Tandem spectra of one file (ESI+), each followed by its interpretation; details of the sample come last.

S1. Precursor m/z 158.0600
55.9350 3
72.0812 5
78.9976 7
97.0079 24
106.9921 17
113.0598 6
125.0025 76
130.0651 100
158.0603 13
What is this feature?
[M+H-H2O]+ of C10H9NO2; best candidate, uncertain: Indole-3-acetic acid, O=C(O)Cc1c[nH]c2ccccc12. RT 117 s.

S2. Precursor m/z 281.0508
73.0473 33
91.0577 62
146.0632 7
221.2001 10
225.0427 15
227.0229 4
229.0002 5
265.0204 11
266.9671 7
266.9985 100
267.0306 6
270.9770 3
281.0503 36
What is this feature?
Reads as siloxane background ion. (p = 0.95). RT 98 s.

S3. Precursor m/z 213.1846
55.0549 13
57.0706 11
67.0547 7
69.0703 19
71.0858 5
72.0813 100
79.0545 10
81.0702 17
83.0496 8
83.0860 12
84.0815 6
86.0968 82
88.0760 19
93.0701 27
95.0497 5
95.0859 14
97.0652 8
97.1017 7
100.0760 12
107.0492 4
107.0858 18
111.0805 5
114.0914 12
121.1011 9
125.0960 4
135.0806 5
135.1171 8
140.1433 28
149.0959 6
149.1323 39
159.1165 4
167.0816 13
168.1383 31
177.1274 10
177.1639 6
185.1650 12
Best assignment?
Fragments with one fitting formula: 168.1383 C10H18NO+, 140.1433 C9H18N+, 97.1017 C7H13+, 97.0652 C6H9O+, 95.0859 C7H11+, 83.0860 C6H11+, 83.0496 C5H7O+, 81.0702 C6H9+, 71.0858 C5H11+, 69.0703 C5H9+, 67.0547 C5H7+. No formula scored well. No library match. RT 108 s.

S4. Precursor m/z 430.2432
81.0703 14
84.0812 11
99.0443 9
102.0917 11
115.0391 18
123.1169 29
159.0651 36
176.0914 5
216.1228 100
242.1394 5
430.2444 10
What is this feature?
[M+H]+ of C21H35NO8; best candidate, uncertain: COC(=O)CCC(=O)OCCN1C(C)(C)CC(OC(=O)CCC(=O)OC)CC1(C)C. (p = 0.61). RT 118 s.
Structure candidates for C21H35NO8 [M+H]+, most likely first: COC(=O)CCC(=O)OCCN1C(C)(C)CC(OC(=O)CCC(=O)OC)CC1(C)C (61%); other (39%)
Peak assignments: 81.0703 = C6H9+; 84.0812 = C5H10N+; 99.0443 = C5H7O2+; 102.0917 = C5H12NO+; 115.0391 = C5H7O3+; 123.1169 = C9H15+; 159.0651 = C7H11O4+; 176.0914 = C7H14NO4+; 216.1228 = C10H18NO4+; 242.1394 = C12H20NO4+; 430.2444 = C21H36NO8+ (precursor)

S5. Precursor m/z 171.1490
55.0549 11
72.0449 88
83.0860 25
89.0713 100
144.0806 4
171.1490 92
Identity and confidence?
Ion C9H19N2O+, likely [M+H]+ of C9H18N2O; structure open. (p = 0.90). RT 115 s.
Structure candidates for C9H18N2O [M+H]+, most likely first: 3-Cyclohexyl-1,1-dimethylurea, CN(C)C(=O)NC1CCCCC1 (28%); other (72%)
Peak assignments: 55.0549 = C4H7+; 72.0449 = C3H6NO+; 83.0860 = C6H11+; 89.0713 = C3H9N2O+; 171.1490 = C9H19N2O+ (precursor)

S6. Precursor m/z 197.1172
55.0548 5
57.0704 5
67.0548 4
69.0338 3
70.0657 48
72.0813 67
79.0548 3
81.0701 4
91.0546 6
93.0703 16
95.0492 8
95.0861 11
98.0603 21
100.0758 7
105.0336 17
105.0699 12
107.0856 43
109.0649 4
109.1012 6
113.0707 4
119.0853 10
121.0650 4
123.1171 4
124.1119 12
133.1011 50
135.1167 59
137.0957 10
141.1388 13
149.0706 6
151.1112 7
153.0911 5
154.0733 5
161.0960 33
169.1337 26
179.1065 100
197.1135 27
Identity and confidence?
Neutral losses: H2O to 179.1065, 2 H2O to 161.0960, CH2O2 + H2O to 133.1011. Fragments with one fitting formula: 135.1167 C10H15+, 133.1011 C10H13+, 124.1119 C8H14N+, 119.0853 C9H11+, 109.1012 C8H13+, 107.0856 C8H11+, 105.0699 C8H9+, 95.0861 C7H11+, 95.0492 C6H7O+, 93.0703 C7H9+, 91.0546 C7H7+, 72.0813 C4H10N+, 57.0704 C4H9+. No formula scored well. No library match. RT 115 s.

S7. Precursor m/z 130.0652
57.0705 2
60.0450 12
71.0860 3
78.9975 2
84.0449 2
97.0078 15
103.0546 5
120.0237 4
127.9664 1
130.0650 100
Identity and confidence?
Composition C9H8N+; not identified further. May be an in-source fragment. RT 109 s.

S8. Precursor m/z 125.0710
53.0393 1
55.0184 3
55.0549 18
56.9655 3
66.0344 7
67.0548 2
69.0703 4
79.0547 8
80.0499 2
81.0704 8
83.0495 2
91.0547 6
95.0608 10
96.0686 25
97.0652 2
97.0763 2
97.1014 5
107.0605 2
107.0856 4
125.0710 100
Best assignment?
Ion C6H9N2O+, likely [M+H]+ of C6H8N2O; structure open. (p = 0.85). RT 117 s.
Peak assignments: 53.0393 = C4H5+; 55.0184 = C3H3O+; 55.0549 = C4H7+; 66.0344 = C4H4N+; 67.0548 = C5H7+; 69.0703 = C5H9+; 80.0499 = C5H6N+; 83.0495 = C5H7O+; 95.0608 = C5H7N2+; 97.0763 = C5H9N2+; 107.0605 = C6H7N2+; 125.0710 = C6H9N2O+ (precursor)

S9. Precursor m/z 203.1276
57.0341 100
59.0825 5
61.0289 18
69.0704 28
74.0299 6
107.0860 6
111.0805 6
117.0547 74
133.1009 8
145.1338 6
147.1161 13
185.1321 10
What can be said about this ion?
Ion C10H19O4+, likely [M+H]+ of C10H18O4; structure open. (p = 0.71). RT 103 s.
Structure candidates for C10H18O4 [M+H]+, most likely first: (2-methyl-2-propyl-1,3-dioxolan-4-yl)methyl acetate, CCCC1(C)OCC(COC(C)=O)O1 (6%); (2,2-diethyl-1,3-dioxolan-4-yl)methyl acetate, CCC1(CC)OCC(COC(C)=O)O1 (5%); CC(=O)OCC1COC(CC(C)C)O1 (in silico) (3%); other (86%)
Peak assignments: 57.0341 = C3H5O+; 61.0289 = C2H5O2+; 69.0704 = C5H9+; 107.0860 = C8H11+; 111.0805 = C7H11O+; 117.0547 = C5H9O3+

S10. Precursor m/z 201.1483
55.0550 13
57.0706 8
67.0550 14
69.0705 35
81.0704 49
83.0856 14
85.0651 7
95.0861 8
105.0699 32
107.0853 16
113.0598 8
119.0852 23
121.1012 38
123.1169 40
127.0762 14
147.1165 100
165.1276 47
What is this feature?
Ion C11H21O3+, likely [M+H]+ of C11H20O3; structure open. (p = 0.85). RT 114 s.
Peak assignments: 55.0550 = C4H7+; 57.0706 = C4H9+; 67.0550 = C5H7+; 69.0705 = C5H9+; 81.0704 = C6H9+; 83.0856 = C6H11+; 85.0651 = C5H9O+; 95.0861 = C7H11+; 105.0699 = C8H9+; 107.0853 = C8H11+; 113.0598 = C6H9O2+; 119.0852 = C9H11+; 121.1012 = C9H13+; 123.1169 = C9H15+; 127.0762 = C7H11O2+; 147.1165 = C11H15+; 165.1276 = C11H17O+

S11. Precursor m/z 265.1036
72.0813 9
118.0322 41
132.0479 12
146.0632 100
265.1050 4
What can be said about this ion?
Ion C10H21N2O2S2+, likely [M+H]+ of C10H20N2O2S2; structure open. Class: Carboxylic acids and derivatives. (p = 0.73). RT 116 s.
Structure candidates for C10H20N2O2S2 [M+H]+, most likely first: CCN(CCN(CC)C(=O)CS)C(=O)CS (in silico) (13%); other (87%)
Peak assignments: 72.0813 = C4H10N+; 118.0322 = C4H8NOS+; 132.0479 = C5H10NOS+; 146.0632 = C6H12NOS+; 265.1050 = C10H21N2O2S2+ (precursor)

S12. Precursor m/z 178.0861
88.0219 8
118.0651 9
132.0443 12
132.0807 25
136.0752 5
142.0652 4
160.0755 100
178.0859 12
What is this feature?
Ion C10H12NO2+, likely [M+H]+ of C10H11NO2; structure open. (p = 0.90). RT 98 s.
Structure candidates for C10H11NO2 [M+H]+, most likely first: 3-(2-hydroxyethyl)-1,3-dihydroindol-2-one, O=C1Nc2ccccc2C1CCO (9%); 3-hydroxy-1,3,4,5-tetrahydro-1-benzazepin-2-one, O=C1Nc2ccccc2CCC1O (8%); 3a-Hydroxyfuroindoline, OC12CCOC1Nc1ccccc12 (4%); CC1c2ccccc2NC(=O)C1O (in silico) (3%); other (76%)
Peak assignments: 118.0651 = C8H8N+; 132.0443 = C8H6NO+; 132.0807 = C9H10N+; 136.0752 = C8H10NO+; 160.0755 = C10H10NO+; 178.0859 = C10H12NO2+ (precursor)

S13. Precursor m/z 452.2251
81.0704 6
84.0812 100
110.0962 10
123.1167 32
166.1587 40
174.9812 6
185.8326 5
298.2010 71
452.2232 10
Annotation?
[M+Na]+ of C21H35NO8; best candidate, uncertain: COC(=O)CCC(=O)OCCN1C(C)(C)CC(OC(=O)CCC(=O)OC)CC1(C)C. (p = 0.52). RT 118 s.
Structure candidates for C21H35NO8 [M+Na]+, most likely first: COC(=O)CCC(=O)OCCN1C(C)(C)CC(OC(=O)CCC(=O)OC)CC1(C)C (52%); other (48%)
Peak assignments: 81.0704 = C6H9+; 84.0812 = C5H10N+; 110.0962 = C7H12N+; 123.1167 = C9H15+; 166.1587 = C11H20N+; 298.2010 = C16H28NO4+; 452.2232 = C21H35NNaO8+ (precursor)

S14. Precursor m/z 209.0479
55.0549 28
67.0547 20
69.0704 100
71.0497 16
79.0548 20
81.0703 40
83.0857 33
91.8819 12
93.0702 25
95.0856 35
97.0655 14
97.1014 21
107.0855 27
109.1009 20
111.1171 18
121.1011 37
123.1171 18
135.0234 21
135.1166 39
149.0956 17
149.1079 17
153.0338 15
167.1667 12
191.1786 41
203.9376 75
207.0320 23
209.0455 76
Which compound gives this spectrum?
Reads as inorganic or metal-containing ion. A better scan would help confirm this. (p = 0.78). RT 113 s.

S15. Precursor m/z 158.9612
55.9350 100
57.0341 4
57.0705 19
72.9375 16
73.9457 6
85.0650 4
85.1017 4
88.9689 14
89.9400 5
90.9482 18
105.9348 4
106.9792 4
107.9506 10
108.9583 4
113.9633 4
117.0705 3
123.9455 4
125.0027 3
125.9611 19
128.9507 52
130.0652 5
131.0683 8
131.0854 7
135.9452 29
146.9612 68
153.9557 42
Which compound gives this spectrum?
Reads as inorganic or metal-containing ion. (p = 0.80). RT 112 s.

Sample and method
Source: Streptomyces sp.
Instrument: Q Exactive HF
Title: Tuebingen Natural Product discover Class
Accession: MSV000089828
